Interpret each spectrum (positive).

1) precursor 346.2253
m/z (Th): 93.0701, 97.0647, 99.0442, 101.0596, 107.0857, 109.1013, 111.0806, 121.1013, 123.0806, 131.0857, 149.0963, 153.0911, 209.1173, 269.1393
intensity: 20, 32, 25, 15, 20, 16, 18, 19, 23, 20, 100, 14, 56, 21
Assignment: Low-mass fragments fit 131.0857 C10H11+, 121.1013 C9H13+, 111.0806 C7H11O+, 109.1013 C8H13+, 107.0857 C8H11+, 99.0442 C5H7O2+, 93.0701 C7H9+. No confident formula. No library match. Retention time: 210 s.

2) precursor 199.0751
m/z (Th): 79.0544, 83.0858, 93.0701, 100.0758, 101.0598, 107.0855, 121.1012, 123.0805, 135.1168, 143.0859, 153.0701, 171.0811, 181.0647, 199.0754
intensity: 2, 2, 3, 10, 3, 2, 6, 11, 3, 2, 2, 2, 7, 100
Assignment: The ion is C13H11O2+. Retention time: 221 s.

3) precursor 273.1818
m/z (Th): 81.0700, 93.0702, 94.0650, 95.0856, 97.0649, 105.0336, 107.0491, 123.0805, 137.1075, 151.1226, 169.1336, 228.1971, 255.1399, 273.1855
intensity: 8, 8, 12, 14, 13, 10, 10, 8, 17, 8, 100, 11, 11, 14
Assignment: Candidate ion formulas, none certain: C13H25N2O4+ 0.71. If right, neutral C13H24N2O4, [M+H]+. Assuming C13H25N2O4+: assigned ions: 169.1336 C9H17N2O+, 151.1226 C9H15N2+, 137.1075 C8H13N2+, 107.0491 C7H7O+, 105.0336 C7H5O+, 97.0649 C6H9O+, 95.0856 C7H11+, 94.0650 C6H8N+, 93.0702 C7H9+, 81.0700 C6H9+. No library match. Retention time: 245 s.

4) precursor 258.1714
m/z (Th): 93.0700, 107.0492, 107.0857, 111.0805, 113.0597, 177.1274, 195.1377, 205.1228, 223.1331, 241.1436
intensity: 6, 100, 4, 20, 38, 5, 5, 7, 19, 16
label: C7H9+, C7H7O+, C8H11+, C7H11O+, C6H9O2+, C12H17O+ loss of CH7NO3, C12H19O2+ loss of CH5NO2, C13H17O2+ loss of 2 H2O + NH3, C13H19O3+ loss of H2O + NH3, C13H21O4+ loss of NH3
Assignment: C13H24NO4+; most likely C13H20O4 as [M+NH4]+. No structure assigned. Retention time: 188 s.

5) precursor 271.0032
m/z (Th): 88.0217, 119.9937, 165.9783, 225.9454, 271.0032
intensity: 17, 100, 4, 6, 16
label: C3H6NS+, C3H6NS2+, C7H4NS2+, -, C10H11N2OS3+ (precursor)
Assignment: C10H11N2OS3+; most likely C10H10N2OS3 as [M+H]+. No structure assigned. Class: Benzothiazoles. Retention time: 183 s.

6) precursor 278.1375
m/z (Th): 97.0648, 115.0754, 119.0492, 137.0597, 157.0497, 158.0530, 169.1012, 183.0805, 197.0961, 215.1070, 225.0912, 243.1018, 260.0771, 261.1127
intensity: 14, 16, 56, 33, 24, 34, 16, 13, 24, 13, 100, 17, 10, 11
label: C6H9O+, C6H11O2+, C8H7O+, C8H9O2+, C7H9O4+, -, C13H13+, C13H11O+ loss of C2H9NO3, C14H13O+ loss of CH7NO3, C14H15O2+ loss of CH5NO2, C15H13O2+ loss of 2 H2O + NH3, C15H15O3+ loss of H2O + NH3, -, C15H17O4+ loss of NH3
Assignment: Tentative composition C15H20NO4+. Retention time: 205 s.

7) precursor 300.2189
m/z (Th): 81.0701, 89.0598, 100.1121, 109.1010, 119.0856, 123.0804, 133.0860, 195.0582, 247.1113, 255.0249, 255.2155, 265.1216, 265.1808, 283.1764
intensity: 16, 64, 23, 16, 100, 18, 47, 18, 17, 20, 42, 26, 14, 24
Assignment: Neutral losses: H2O + NH3 to 265.1808. Low-mass fragments fit 109.1010 C8H13+, 100.1121 C6H14N+, 89.0598 C4H9O2+, 81.0701 C6H9+. No confident formula. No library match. Retention time: 251 s.

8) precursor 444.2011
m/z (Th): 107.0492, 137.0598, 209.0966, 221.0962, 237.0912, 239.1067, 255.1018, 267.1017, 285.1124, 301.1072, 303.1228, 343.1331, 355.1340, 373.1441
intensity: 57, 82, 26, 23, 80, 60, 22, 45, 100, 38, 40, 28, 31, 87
label: C7H7O+, C8H9O2+, C15H13O+, C16H13O+, C16H13O2+, C16H15O2+, C16H15O3+, C17H15O3+, C17H17O4+, C17H17O5+, C17H19O5+, C23H19O3+, C24H19O3+ loss of H11NO4, C24H21O4+ loss of H9NO3
Assignment: Tentatively OCc1cc(CO)c(O)c(Cc2cc(CO)c(O)c(Cc3cccc(CO)c3O)c2)c1 or a related isomer (C24H26O7, [M+NH4]+). Class: Benzene and substituted derivatives. Retention time: 193 s.

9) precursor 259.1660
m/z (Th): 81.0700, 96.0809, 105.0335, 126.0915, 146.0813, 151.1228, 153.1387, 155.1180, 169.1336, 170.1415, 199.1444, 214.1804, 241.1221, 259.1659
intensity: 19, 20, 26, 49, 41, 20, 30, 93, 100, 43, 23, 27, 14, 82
label: C6H9+, C6H10N+, C7H5O+, C7H12NO+, C6H12NO3+, C9H15N2+, C9H17N2+, C8H15N2O+, C9H17N2O+ loss of C3H6O3, -, C10H19N2O2+ loss of C2H4O2, -, -, C12H23N2O4+ (precursor)
Assignment: Tentative composition C12H23N2O4+. This spectrum alone may not be enough to confirm it. Retention time: 215 s.
Ranked candidates for C12H22N2O4 [M+H]+: CC(C)CC(=NO)C(=O)NC(CC(C)C)C(=O)O: 0.31 | other: 0.69

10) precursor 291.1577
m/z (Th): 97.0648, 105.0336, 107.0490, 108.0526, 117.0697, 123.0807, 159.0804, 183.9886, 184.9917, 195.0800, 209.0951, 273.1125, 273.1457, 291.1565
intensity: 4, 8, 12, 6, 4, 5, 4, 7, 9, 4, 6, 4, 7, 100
label: C6H9O+, C7H5O+, C7H7O+, -, C9H9+, -, C11H11O+, -, -, -, -, -, C15H22NaO3+ loss of H2O, C15H24NaO4+ (precursor)
Assignment: Tentative composition C15H24NaO4+. This scan alone may not settle the call. Retention time: 174 s.

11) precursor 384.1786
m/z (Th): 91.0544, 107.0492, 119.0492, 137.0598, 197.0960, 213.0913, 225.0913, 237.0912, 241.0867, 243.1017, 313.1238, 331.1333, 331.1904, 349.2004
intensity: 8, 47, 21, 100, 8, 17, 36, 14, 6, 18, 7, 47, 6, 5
label: C7H7+, C7H7O+, C8H7O+, C8H9O2+, C14H13O+, C14H13O2+, C15H13O2+, C16H13O2+, C15H13O3+, C15H15O3+, C22H17O2+ loss of H9NO3, C22H19O3+ loss of 2 H2O + NH3, -, -
Assignment: Tentatively 2,6-bis[[2-hydroxy-3-(hydroxymethyl)phenyl]methyl]phenol, OCc1cccc(Cc2cccc(Cc3cccc(CO)c3O)c2O)c1O or a related isomer (C22H22O5, [M+NH4]+). Retention time: 221 s.
Ranked candidates for C22H22O5 [M+NH4]+: 2,6-bis[[2-hydroxy-3-(hydroxymethyl)phenyl]methyl]phenol, OCc1cccc(Cc2cccc(Cc3cccc(CO)c3O)c2O)c1O: 0.27 | other: 0.73

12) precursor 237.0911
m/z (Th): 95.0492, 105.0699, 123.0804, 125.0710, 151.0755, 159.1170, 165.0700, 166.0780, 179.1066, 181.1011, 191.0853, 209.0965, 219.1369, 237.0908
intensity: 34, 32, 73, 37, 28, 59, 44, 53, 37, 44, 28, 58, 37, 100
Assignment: The ion is C16H13O2+. Retention time: 199 s.

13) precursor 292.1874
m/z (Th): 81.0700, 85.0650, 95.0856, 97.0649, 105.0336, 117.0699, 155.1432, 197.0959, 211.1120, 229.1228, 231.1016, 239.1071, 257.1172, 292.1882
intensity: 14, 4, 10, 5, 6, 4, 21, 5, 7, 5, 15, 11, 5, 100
label: C6H9+, C5H9O+, C7H11+, C6H9O+, C7H5O+, C9H9+, C10H19O+, -, -, -, -, -, -, C15H27NNaO3+ (precursor)
Assignment: C15H27NNaO3+; most likely C15H27NO3 as [M+Na]+. No structure assigned. This ion alone may not settle the call. Retention time: 226 s.

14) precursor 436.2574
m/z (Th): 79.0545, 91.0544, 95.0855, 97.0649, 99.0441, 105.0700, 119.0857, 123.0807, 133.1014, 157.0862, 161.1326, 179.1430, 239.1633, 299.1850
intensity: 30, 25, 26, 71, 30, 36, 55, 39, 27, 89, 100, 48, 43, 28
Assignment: Low-mass fragments fit 161.1326 C12H17+, 157.0862 C8H13O3+, 133.1014 C10H13+, 119.0857 C9H11+, 105.0700 C8H9+, 97.0649 C6H9O+, 95.0855 C7H11+, 91.0544 C7H7+, 79.0545 C6H7+. No confident formula. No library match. Retention time: 244 s.

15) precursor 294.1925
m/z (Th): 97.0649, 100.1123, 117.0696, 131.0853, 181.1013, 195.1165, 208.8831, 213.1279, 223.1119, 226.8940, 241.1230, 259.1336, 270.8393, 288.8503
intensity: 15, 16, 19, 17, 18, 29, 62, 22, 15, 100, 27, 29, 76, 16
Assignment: Low-mass fragments fit 131.0853 C10H11+, 117.0696 C9H9+, 100.1123 C6H14N+. No confident formula. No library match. Retention time: 236 s.

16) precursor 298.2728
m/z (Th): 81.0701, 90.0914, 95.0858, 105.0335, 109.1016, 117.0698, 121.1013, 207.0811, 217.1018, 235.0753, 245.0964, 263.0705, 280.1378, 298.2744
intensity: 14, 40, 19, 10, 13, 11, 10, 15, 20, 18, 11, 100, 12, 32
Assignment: The ion is C18H36NO2+. Much of the strong signal is not assigned to this ion. Retention time: 218 s.

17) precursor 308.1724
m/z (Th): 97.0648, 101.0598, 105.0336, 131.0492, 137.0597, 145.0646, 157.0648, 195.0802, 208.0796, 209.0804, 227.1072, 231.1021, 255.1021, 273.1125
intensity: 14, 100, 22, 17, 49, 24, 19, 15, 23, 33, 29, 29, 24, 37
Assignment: Low-mass fragments fit 101.0598 C5H9O2+. No confident formula. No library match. Retention time: 192 s.

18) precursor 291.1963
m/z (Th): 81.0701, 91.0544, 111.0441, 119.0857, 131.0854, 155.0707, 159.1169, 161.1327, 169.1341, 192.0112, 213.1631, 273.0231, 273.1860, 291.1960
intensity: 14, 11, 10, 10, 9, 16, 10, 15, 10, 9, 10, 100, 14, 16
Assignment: Tentative composition C18H27O3+. Retention time: 251 s.

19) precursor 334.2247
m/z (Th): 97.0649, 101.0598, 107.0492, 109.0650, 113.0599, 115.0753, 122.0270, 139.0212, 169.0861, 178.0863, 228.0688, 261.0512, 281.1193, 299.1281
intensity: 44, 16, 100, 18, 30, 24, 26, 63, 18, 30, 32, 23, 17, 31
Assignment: Low-mass fragments fit 113.0599 C6H9O2+, 109.0650 C7H9O+, 101.0598 C5H9O2+, 97.0649 C6H9O+. No confident formula. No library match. Retention time: 195 s.

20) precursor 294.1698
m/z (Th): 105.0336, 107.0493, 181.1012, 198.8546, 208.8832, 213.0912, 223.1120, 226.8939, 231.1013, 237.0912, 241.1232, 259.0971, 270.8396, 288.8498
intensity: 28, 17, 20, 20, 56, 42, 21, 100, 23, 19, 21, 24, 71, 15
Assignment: Low-mass fragments fit 107.0493 C7H7O+. No confident formula. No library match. Retention time: 179 s.

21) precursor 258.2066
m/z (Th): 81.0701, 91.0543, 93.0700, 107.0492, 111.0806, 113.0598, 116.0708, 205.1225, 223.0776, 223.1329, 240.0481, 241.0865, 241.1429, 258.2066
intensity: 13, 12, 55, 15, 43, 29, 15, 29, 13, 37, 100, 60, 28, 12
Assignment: Tentative composition C14H28NO3+. Much of the strong signal is not assigned to this ion. Retention time: 202 s.

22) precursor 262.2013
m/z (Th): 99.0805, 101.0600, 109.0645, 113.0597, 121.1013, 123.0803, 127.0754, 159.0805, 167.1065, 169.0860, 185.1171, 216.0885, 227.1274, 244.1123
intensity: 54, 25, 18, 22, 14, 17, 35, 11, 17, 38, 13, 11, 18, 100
label: C6H11O+, C5H9O2+, C7H9O+, C6H9O2+, C9H13+, -, C7H11O2+, -, C10H15O2+ loss of C3H13NO2, -, C10H17O3+ loss of C3H11NO, -, -, -
Assignment: Tentative composition C13H28NO4+. This spectrum alone may not be enough to confirm it. Retention time: 167 s.

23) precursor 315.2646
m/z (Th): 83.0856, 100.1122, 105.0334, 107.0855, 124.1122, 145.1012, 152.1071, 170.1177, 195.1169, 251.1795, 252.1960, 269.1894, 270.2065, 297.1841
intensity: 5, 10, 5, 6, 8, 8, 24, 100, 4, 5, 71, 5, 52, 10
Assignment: Neutral losses: C2H7N to 270.2065. Low-mass fragments fit 124.1122 C8H14N+, 107.0855 C8H11+, 100.1122 C6H14N+, 83.0856 C6H11+. Candidate ion formulas, none certain: C17H35N2O3+ 0.33. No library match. Retention time: 226 s.

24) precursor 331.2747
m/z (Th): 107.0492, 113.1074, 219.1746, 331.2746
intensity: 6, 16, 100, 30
label: C7H7O+, C6H13N2+, C15H23O+, C21H35N2O+ (precursor)
Assignment: C21H35N2O+; most likely C21H34N2O as [M+H]+. No structure assigned. Class: Benzene and substituted derivatives. Retention time: 208 s.

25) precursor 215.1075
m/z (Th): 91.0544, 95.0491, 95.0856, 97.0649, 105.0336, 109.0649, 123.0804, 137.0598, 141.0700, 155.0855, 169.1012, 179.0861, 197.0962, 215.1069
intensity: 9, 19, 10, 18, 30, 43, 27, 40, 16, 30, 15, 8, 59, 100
label: C7H7+, C6H7O+, C7H11+, C6H9O+, C7H5O+, C7H9O+, -, C8H9O2+ loss of C6H6, C11H9+ loss of C3H6O2, C12H11+ loss of C2H4O2, C13H13+ loss of CH2O2, C14H11+ loss of 2 H2O, C14H13O+ loss of H2O, C14H15O2+ (precursor)
Assignment: C14H15O2+; most likely C14H14O2 as [M+H]+. No structure assigned. Retention time: 226 s.

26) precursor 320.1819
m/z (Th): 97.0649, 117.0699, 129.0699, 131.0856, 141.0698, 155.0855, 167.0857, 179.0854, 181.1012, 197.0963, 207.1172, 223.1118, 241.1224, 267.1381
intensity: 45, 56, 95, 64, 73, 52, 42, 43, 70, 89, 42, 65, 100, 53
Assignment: Probably not a sample metabolite as such: calcium adduct ion, CaC13H32N2O2S+. Retention time: 221 s.

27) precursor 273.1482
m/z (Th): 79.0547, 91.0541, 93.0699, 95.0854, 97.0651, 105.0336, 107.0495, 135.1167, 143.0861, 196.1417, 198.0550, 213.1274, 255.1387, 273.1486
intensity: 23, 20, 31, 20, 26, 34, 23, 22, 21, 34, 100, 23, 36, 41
label: C6H7+, C7H7+, C7H9+, C7H11+, C6H9O+, C7H5O+, C7H7O+, C10H15+, C11H11+, -, -, C15H17O+ loss of C2H4O2, C17H19O2+ loss of H2O, C17H21O3+ (precursor)
Assignment: C17H21O3+; most likely C17H20O3 as [M+H]+. No structure assigned. Retention time: 253 s.

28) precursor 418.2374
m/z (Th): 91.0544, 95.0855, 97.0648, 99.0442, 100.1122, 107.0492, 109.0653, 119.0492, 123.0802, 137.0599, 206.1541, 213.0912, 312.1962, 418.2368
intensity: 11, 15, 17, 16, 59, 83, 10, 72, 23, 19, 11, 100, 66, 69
label: C7H7+, C7H11+, C6H9O+, C5H7O2+, C6H14N+, C7H7O+, C7H9O+, C8H7O+, -, C8H9O2+, C13H20NO+, C14H13O2+, C20H26NO2+, C27H32NO3+ (precursor)
Assignment: Tentative composition C27H32NO3+. Retention time: 222 s.

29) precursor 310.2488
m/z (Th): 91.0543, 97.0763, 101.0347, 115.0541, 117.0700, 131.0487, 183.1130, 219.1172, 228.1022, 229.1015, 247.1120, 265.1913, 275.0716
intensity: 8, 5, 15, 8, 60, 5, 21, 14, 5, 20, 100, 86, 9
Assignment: Neutral losses: C2H7N to 265.1913. Low-mass fragments fit 117.0700 C9H9+, 101.0347 C3H5N2O2+, 91.0543 C7H7+. No confident formula. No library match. Retention time: 240 s.

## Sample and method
Organism: Marinobacter
Instrument: Q Exactive
Preparation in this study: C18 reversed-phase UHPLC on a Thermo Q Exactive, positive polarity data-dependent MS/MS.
Run details: treatment: iron 3 mM
Data set: Bacterial inhibitory zone exp 20190118
